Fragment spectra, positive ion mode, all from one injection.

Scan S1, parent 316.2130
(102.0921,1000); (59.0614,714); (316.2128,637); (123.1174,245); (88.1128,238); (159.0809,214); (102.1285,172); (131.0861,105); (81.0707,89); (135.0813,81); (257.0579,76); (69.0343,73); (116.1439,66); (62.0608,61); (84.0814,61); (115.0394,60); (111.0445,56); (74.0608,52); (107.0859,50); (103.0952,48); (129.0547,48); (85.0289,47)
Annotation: C16H30NO5+; most likely C16H29NO5 as [M+H]+. No structure assigned. This scan alone may not settle the call. (p = 0.83). RT = 108 s.
Possible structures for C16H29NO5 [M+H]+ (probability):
COC(=O)CCC(=O)OCCN1C(C)(C)CC(O)CC1(C)C 9%
CC1(C)CC(OC(=O)CCCC(=O)O)CC(C)(C)N1CCO (in silico) 3%
other 88%
Peak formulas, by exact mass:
62.0608 C2H8NO+
69.0343 C4H5O+
74.0608 C3H8NO+
81.0707 C6H9+
84.0814 C5H10N+
85.0289 C4H5O2+
88.1128 C5H14N+
102.0921 C5H12NO+
102.1285 C6H16N+
107.0859 C8H11+
111.0445 C6H7O2+
115.0394 C5H7O3+
116.1439 C7H18N+
123.1174 C9H15+
129.0547 C6H9O3+
131.0861 C10H11+
135.0813 C9H11O+
159.0809 C11H11O+
316.2128 C16H30NO5+ precursor

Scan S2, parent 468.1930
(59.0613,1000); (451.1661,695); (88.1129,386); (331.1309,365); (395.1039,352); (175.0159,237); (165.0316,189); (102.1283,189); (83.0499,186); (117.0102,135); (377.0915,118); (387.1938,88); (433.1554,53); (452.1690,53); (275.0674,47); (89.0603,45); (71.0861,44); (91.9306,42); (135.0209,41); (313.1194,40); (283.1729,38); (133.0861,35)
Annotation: Fragments with one fitting formula: 102.1283 C6H16N+, 88.1129 C5H14N+, 59.0613 C2H7N2+. Formula candidates: C21H31N3O7P+ (90% of fragment height). RT = 109 s

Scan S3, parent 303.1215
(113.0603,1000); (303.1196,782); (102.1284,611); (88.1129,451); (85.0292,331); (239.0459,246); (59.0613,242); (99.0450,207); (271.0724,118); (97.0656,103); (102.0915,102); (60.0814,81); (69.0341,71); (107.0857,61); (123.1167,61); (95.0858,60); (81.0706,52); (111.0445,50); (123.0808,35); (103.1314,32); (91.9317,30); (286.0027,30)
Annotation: Tentative composition C15H20NaO5+. Another ion of the same compound would help confirm this. RT = 109 s

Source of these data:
Sample origin: Homo sapiens
Instrument: Q-Exactive
Preparation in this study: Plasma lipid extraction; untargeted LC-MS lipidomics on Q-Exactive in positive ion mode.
Method: positive mode LC-MS, Q-Exactive
Material: plasma
Clinical group: normal control
Title: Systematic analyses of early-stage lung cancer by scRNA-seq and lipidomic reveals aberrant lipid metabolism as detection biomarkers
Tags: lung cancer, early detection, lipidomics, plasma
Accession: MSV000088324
